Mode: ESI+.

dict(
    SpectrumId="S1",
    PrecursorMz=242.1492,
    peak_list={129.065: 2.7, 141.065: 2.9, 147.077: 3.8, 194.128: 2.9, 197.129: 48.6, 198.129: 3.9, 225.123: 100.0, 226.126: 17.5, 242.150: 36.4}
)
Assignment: Likely CC(C)CC1NC(=O)C(CCC(N)=O)NC1=O or a close isomer (C11H19N3O3, [M+H]+). Estimated probability 0.71. Retention time: 1.6 min.
Candidates for C11H19N3O3 [M+H]+, with the chance of each: CC(C)CC1NC(=O)C(CCC(N)=O)NC1=O 71% | not listed 29%
Fragment ions: 197.129 = C10H17N2O2+ loss of CH3NO | 225.123 = C11H17N2O3+ loss of NH3 | 242.150 = precursor

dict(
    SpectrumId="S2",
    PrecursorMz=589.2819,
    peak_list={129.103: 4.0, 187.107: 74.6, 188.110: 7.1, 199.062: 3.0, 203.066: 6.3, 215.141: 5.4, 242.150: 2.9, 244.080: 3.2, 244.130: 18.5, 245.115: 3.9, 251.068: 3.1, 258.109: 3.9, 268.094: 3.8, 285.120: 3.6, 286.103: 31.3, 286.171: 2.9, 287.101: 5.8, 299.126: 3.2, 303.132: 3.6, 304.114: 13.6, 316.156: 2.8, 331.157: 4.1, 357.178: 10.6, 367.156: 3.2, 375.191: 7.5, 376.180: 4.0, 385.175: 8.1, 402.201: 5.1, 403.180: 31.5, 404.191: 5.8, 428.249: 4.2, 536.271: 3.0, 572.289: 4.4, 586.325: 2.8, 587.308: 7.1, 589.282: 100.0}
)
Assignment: Ion formula probably C24H41N6O11+. Estimated probability 0.75. Retention time: 1.6 min.
Fragment ions: 129.103 = C6H13N2O+ | 187.107 = C8H15N2O3+ | 199.062 = C10H7N4O+ | 244.130 = C10H18N3O4+ | 258.109 = C10H16N3O5+ | 286.103 = C11H16N3O6+ | 589.282 = precursor

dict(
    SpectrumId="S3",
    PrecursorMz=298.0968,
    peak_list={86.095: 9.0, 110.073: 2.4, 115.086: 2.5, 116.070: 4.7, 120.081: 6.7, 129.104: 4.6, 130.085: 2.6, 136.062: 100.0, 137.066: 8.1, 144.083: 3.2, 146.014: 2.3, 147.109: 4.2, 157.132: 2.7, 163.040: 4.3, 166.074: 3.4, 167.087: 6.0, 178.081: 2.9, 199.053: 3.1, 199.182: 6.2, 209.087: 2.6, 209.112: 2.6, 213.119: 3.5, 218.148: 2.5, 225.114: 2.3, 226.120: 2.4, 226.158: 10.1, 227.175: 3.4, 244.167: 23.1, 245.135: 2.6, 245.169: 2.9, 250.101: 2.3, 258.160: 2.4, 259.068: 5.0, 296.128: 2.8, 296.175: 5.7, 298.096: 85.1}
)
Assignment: Tentatively 5'-methylthioadenosine, CSCC1OC(n2cnc3c(N)ncnc32)C(O)C1O (C11H15N5O3S, [M+H]+). Class: 5'-deoxyribonucleosides. Estimated probability 0.57. Retention time: 1.6 min.
Candidates for C11H15N5O3S [M+H]+, with the chance of each: 5'-methylthioadenosine, CSCC1OC(n2cnc3c(N)ncnc32)C(O)C1O 57% | CSC1C(O)C(CO)OC1n1cnc2c(N)ncnc21 8% | not listed 35%
Fragment ions: 86.095 = C5H12N+ | 116.070 = C5H10NO2+ | 120.081 = C8H10N+ | 129.104 = C6H13N2O+ | 136.062 = C5H6N5+ | 298.096 = precursor

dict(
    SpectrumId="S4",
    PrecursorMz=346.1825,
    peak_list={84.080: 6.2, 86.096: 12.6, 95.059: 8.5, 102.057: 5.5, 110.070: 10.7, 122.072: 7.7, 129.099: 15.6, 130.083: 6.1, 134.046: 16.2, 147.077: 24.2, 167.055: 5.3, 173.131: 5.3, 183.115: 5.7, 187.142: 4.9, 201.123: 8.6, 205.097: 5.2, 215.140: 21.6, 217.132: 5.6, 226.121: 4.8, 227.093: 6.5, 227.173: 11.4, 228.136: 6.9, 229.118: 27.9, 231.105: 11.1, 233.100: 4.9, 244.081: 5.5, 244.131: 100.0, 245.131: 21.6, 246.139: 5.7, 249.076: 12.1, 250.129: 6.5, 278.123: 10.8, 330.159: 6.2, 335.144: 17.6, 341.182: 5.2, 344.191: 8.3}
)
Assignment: Precursor loses C5H8 to 278.123. Low-mass fragments fit 86.096 C5H12N+, 84.080 C5H10N+. Retention time: 1.7 min.

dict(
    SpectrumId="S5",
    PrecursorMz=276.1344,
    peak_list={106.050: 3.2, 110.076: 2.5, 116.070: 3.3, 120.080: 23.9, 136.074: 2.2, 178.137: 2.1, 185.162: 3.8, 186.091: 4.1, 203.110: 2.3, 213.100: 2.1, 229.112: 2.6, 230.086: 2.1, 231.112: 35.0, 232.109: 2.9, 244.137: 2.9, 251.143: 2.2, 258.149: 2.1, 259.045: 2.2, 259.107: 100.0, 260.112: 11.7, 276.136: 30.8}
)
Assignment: Tentatively Cyclo(S-Phe-S-Gln), NC(=O)CCC1NC(=O)C(Cc2ccccc2)NC1=O or a related isomer (C14H17N3O3, [M+H]+). Class: Carboxylic acids and derivatives. Estimated probability 0.63. Retention time: 1.7 min.
Candidates for C14H17N3O3 [M+H]+, with the chance of each: Cyclo(S-Phe-S-Gln), NC(=O)CCC1NC(=O)C(Cc2ccccc2)NC1=O 63% | not listed 37%
Fragment ions: 120.080 = C8H10N+ | 186.091 = C12H12NO+ loss of C2H6N2O2 | 231.112 = C13H15N2O2+ loss of CH3NO | 259.107 = C14H15N2O3+ loss of NH3 | 276.136 = precursor

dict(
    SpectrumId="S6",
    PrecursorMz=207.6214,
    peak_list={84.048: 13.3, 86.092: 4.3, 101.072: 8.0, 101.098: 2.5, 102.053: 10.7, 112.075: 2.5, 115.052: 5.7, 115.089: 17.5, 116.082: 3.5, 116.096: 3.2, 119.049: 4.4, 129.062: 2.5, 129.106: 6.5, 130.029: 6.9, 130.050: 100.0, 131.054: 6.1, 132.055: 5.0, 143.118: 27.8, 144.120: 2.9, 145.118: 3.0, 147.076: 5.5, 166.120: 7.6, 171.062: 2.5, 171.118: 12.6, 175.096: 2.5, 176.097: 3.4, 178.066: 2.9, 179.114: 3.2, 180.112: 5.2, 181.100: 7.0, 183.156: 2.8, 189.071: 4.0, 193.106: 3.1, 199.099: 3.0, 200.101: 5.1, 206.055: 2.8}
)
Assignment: Not annotated. Retention time: 1.7 min.

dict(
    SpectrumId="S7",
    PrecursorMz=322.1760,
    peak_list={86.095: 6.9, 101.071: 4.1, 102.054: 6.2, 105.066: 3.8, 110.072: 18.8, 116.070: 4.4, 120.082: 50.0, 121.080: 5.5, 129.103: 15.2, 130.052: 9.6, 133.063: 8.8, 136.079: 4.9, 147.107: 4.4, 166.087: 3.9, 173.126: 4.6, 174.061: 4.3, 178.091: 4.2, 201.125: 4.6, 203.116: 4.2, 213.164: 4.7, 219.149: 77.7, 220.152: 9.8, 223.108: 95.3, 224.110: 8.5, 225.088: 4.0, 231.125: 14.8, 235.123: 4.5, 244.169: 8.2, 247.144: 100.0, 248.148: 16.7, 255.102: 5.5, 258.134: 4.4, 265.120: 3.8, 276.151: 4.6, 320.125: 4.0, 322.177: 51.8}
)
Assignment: Likely Val-Phe-Gly, CC(C)C(N)C(=O)NC(Cc1ccccc1)C(=O)NCC(=O)O or a close isomer (C16H23N3O4, [M+H]+). Class: Polypeptides. Estimated probability 0.74. Retention time: 1.7 min.
Candidates for C16H23N3O4 [M+H]+, with the chance of each: Val-Phe-Gly, CC(C)C(N)C(=O)NC(Cc1ccccc1)C(=O)NCC(=O)O 74% | not listed 26%
Fragment ions: 86.095 = C5H12N+ | 101.071 = C4H9N2O+ | 102.054 = C4H8NO2+ | 110.072 = C5H8N3+ | 116.070 = C5H10NO2+ | 120.082 = C8H10N+ | 129.103 = C6H13N2O+ | 203.116 = C12H15N2O+ | 219.149 = C13H19N2O+ | 223.108 = C11H15N2O3+ loss of C5H9NO | 247.144 = C14H19N2O2+ loss of C2H5NO2 | 322.177 = precursor

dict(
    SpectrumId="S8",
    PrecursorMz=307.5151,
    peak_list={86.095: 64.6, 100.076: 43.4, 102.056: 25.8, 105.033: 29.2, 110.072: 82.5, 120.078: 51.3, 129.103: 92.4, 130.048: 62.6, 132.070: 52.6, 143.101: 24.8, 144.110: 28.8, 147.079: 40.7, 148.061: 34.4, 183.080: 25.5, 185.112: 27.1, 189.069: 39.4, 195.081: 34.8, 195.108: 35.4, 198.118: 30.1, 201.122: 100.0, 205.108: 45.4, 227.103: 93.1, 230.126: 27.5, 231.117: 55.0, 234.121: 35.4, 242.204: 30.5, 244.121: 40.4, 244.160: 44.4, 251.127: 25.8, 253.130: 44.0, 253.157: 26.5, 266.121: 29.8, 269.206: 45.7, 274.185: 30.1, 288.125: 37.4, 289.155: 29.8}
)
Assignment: Low-mass fragments fit 102.056 C4H8NO2+, 86.095 C5H12N+. Often a marker: 86.095 (leucine or isoleucine immonium); isomers are possible. Retention time: 1.8 min.

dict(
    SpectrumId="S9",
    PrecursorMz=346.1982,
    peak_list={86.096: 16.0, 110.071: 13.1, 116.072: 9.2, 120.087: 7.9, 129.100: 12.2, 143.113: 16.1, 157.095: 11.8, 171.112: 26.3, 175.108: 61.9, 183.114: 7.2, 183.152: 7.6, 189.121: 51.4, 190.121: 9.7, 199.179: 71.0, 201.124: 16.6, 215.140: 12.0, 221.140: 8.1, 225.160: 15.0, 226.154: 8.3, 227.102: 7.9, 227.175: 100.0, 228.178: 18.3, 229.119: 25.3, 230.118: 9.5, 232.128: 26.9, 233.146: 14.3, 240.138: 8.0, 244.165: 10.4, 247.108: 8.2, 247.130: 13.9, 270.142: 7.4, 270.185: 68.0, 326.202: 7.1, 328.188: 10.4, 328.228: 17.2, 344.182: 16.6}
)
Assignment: Ion C15H28N3O6+, likely [M+H]+ of C15H27N3O6; structure open. A better scan would help confirm this. Estimated probability 0.84. Retention time: 1.8 min.
Candidates for C15H27N3O6 [M+H]+, with the chance of each: Glu-Val-Val, CC(C)C(NC(=O)C(NC(=O)C(N)CCC(=O)O)C(C)C)C(=O)O 4% | Asp-Ile-Val, CCC(C)C(NC(=O)C(N)CC(=O)O)C(=O)NC(C(=O)O)C(C)C 4% | Val-Glu-Val, CC(C)C(N)C(=O)NC(CCC(=O)O)C(=O)NC(C(=O)O)C(C)C 4% | not listed 88%
Fragment ions: 86.096 = C5H12N+ | 110.071 = C5H8N3+ | 171.112 = C8H15N2O2+ | 175.108 = C7H15N2O3+ | 183.114 = C9H15N2O2+ | 189.121 = C8H17N2O3+ | 190.121 = C12H16NO+ | 199.179 = C11H23N2O+ | 201.124 = C9H17N2O3+ | 215.140 = C10H19N2O3+ | 225.160 = C12H21N2O2+ | 226.154 = C11H20N3O2+ | 227.102 = C10H15N2O4+ | 227.175 = C12H23N2O2+ | 229.119 = C10H17N2O4+ | 230.118 = C14H16NO2+ | 232.128 = C9H18N3O4+ | 244.165 = C11H22N3O3+ | 247.108 = C13H15N2O3+ loss of C2H13NO3 | 247.130 = C10H19N2O5+ loss of C5H9NO | 270.142 = C12H20N3O4+ loss of C3H8O2 | 328.188 = C15H26N3O5+ loss of H2O

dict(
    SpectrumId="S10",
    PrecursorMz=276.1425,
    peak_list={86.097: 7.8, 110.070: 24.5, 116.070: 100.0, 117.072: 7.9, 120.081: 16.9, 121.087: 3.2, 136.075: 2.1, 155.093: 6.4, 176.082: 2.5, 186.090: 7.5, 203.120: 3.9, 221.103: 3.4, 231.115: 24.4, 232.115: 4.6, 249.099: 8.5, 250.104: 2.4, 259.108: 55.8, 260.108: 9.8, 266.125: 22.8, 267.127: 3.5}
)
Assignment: Low-mass fragments fit 116.070 C5H10NO2+, 86.097 C5H12N+. Ranked ion formulas (unconfirmed): C12H22NO6+, score 0.32. Retention time: 1.8 min.

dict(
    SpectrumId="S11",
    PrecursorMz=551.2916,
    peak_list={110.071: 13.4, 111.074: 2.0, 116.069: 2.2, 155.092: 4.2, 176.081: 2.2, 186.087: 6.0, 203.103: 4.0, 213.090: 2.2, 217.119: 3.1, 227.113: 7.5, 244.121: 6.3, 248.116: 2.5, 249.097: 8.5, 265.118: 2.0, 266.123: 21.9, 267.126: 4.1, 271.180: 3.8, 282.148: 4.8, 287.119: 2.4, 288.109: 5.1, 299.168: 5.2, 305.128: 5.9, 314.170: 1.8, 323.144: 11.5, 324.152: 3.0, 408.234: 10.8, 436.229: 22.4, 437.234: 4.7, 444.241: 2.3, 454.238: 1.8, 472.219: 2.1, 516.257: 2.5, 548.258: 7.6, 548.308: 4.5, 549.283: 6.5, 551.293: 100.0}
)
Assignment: Ion C24H39N8O7+, likely [M+H]+ of C24H38N8O7; structure open. A better scan would help confirm this. Estimated probability 0.81. Retention time: 1.8 min.
Candidates for C24H38N8O7 [M+H]+, with the chance of each: CCC(C)C(NC(=O)CNC(=O)C(CCC(N)=O)NC(=O)C(N)Cc1cnc[nH]1)C(=O)N1CCCC1C(=O)O (in silico) 7% | CC(C)CC(NC(=O)CNC(=O)C(CCC(N)=O)NC(=O)C(N)Cc1cnc[nH]1)C(=O)N1CCCC1C(=O)O (in silico) 3% | not listed 90%
Fragment ions: 110.071 = C5H8N3+ | 155.092 = C6H11N4O+ | 176.081 = C9H10N3O+ | 186.087 = C7H12N3O3+ | 244.121 = C12H14N5O+ | 305.128 = C8H17N8O5+ | 444.241 = C19H34N5O7+ | 454.238 = C19H32N7O6+ loss of C5H7NO | 472.219 = C23H30N5O6+ loss of CH9N3O | 516.257 = C24H34N7O6+ loss of H2O + NH3 | 551.293 = precursor

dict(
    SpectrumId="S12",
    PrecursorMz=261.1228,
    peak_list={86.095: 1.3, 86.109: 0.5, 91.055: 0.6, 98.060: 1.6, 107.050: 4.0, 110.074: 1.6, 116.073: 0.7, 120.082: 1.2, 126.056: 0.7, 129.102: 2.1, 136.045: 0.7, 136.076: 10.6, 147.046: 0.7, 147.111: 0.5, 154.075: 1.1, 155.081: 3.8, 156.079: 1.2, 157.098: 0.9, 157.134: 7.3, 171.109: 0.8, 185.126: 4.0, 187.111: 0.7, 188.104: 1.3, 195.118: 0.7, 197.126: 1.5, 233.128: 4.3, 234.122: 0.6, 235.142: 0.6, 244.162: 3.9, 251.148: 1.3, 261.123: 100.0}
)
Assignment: Likely cyclo(tyrosyl-prolyl), O=C1NC(Cc2ccc(O)cc2)C(=O)N2CCCC12 or a close isomer (C14H16N2O3, [M+H]+). Class: Carboxylic acids and derivatives. Estimated probability 0.73. Retention time: 1.9 min.
Candidates for C14H16N2O3 [M+H]+, with the chance of each: cyclo(tyrosyl-prolyl), O=C1NC(Cc2ccc(O)cc2)C(=O)N2CCCC12 73% | O=C1NC2CCCN(C2=O)C1Cc1ccc(O)cc1 4% | not listed 23%
Fragment ions: 86.095 = C5H12N+ | 91.055 = C7H7+ | 98.060 = C5H8NO+ | 107.050 = C7H7O+ | 120.082 = C8H10N+ | 126.056 = C6H8NO2+ | 129.102 = C6H13N2O+ | 136.076 = C8H10NO+ | 155.081 = C7H11N2O2+ | 156.079 = C11H10N+ | 157.098 = C7H13N2O2+ | 187.111 = C13H15O+ loss of CH2N2O2 | 233.128 = C13H17N2O2+ loss of CO | 261.123 = precursor

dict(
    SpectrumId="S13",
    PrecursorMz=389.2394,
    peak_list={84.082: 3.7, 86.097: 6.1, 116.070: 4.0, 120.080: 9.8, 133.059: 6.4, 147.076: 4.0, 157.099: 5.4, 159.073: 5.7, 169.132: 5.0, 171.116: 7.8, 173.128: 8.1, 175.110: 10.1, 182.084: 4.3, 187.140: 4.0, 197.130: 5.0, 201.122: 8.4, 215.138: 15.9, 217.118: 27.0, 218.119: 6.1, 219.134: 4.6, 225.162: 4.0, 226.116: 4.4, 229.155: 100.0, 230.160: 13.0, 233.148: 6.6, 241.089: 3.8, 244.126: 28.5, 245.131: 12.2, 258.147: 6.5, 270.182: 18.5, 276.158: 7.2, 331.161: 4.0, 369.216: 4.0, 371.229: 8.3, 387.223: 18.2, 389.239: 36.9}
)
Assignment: Ion C17H33N4O6+, likely [M+H]+ of C17H32N4O6; structure open. A better scan would help confirm this. Estimated probability 0.92. Retention time: 2.0 min.
Fragment ions: 86.097 = C5H12N+ | 120.080 = C8H10N+ | 133.059 = C4H9N2O3+ | 157.099 = C7H13N2O2+ | 169.132 = C9H17N2O+ | 171.116 = C13H15+ | 173.128 = C8H17N2O2+ | 175.110 = C12H15O+ | 201.122 = C9H17N2O3+ | 215.138 = C10H19N2O3+ | 217.118 = C9H17N2O4+ | 219.134 = C9H19N2O4+ | 225.162 = C12H21N2O2+ | 226.116 = C10H16N3O3+ | 229.155 = C11H21N2O3+ | 233.148 = C10H21N2O4+ | 244.126 = C10H18N3O4+ | 270.182 = C13H24N3O3+ | 371.229 = C17H31N4O5+ loss of H2O | 389.239 = precursor

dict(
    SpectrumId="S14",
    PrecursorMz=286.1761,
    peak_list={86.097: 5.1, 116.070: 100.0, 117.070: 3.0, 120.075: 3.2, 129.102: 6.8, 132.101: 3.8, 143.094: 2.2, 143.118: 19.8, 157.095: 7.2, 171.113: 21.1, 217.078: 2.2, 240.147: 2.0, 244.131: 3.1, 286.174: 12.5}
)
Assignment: Ion formula probably C13H24N3O4+. Estimated probability 0.82. Retention time: 2.0 min.
Candidates for C13H23N3O4 [M+H]+, with the chance of each: Ala-Val-Pro, CC(N)C(=O)NC(C(=O)N1CCCC1C(=O)O)C(C)C 27% | not listed 73%
Fragment ions: 86.097 = C5H12N+ | 116.070 = C5H10NO2+ | 129.102 = C6H13N2O+ | 143.118 = C7H15N2O+ | 157.095 = C7H13N2O2+ | 171.113 = C8H15N2O2+ | 286.174 = precursor

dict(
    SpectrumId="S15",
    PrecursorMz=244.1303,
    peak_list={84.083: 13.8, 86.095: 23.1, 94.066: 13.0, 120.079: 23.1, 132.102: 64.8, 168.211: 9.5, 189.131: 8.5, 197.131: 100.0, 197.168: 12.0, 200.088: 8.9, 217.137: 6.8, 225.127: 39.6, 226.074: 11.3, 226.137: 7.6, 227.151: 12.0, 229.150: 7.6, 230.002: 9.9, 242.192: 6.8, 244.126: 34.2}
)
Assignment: Ion formula probably C10H18N3O4+. A better scan would help confirm this. Retention time: 2.2 min.

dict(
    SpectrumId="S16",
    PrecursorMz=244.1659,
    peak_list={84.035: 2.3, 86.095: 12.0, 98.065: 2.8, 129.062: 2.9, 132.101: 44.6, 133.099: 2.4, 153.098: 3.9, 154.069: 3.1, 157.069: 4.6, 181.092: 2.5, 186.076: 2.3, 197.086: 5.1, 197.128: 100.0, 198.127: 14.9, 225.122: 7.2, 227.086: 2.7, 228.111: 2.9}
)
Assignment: Low-mass fragments fit 86.095 C5H12N+. Ranked ion formulas (unconfirmed): C11H22N3O3+, score 0.12. Retention time: 2.4 min.

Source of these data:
Sample origin: Staphylococcus epidermidis
Mass spectrometer: maXis
Setting: healthy human skin isolate
Extract: methanol
Medium: Tryptic Soy Broth
Material: bacterial culture supernatant extract
Title: Staphylococcus healthy skin isolates
Repository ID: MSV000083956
